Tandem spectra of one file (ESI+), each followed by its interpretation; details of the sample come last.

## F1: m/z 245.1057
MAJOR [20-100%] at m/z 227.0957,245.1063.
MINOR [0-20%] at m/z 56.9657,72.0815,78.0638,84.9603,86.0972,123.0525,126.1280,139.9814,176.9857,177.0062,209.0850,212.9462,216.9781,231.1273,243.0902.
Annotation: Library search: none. No formula scored well. Precursor loses H2O to 227.0957. Fragments with one fitting formula: 86.0972 C5H12N+.

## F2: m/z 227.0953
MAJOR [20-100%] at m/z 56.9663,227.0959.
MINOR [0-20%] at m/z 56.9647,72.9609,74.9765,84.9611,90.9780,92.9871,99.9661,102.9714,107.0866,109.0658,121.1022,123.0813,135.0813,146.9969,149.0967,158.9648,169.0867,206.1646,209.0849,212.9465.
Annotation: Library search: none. No formula scored well. Precursor loses H2O to 209.0849. Fragments with one fitting formula: 149.0967 C10H13O+, 135.0813 C9H11O+, 123.0813 C8H11O+.

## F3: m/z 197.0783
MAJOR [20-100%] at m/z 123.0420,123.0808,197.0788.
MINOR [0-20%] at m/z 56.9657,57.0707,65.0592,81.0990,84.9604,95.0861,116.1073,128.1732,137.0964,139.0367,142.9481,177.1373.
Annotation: C8H14NaO4+; most likely C8H14O4 as [M+Na]+. No structure assigned.

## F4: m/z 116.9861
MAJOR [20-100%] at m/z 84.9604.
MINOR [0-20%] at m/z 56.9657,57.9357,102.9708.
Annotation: Reads as inorganic or metal-containing ion. Confidence 0.80.

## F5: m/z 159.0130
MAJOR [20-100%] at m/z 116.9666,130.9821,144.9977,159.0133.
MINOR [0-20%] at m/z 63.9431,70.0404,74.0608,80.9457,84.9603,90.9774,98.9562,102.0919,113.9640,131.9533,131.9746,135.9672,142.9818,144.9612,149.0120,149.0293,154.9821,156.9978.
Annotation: Reads as inorganic or metal-containing ion. Confidence 0.80.

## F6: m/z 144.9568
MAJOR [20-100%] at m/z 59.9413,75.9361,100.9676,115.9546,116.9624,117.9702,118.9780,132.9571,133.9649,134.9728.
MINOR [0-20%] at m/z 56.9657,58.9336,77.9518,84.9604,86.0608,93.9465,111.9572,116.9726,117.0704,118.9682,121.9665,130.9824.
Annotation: Reads as inorganic or metal-containing ion. Confidence 0.80.

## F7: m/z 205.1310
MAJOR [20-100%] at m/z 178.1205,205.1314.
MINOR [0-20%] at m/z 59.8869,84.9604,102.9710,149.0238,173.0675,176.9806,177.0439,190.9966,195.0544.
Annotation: Tentative composition C10H18N2NaO+. Confidence 0.68.
Peaks:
178.1205 C9H17NNaO+ loss of HCN
205.1314 C10H18N2NaO+ precursor

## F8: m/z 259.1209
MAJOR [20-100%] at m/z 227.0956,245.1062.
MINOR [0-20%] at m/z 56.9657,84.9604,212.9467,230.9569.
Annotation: Reads as metal adduct ion. Confidence 0.71.

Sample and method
Acquired on: Q Exactive
Preparation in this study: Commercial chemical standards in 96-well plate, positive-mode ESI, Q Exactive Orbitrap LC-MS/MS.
Run type: standard
Material: 10-HYDROXYDECANOATE
Method: positive ESI, Q Exactive Orbitrap
Dataset: MSMS-Chooser - GNPS00005
Tags: MSMS-Chooser, Chemical Standards, GNPS
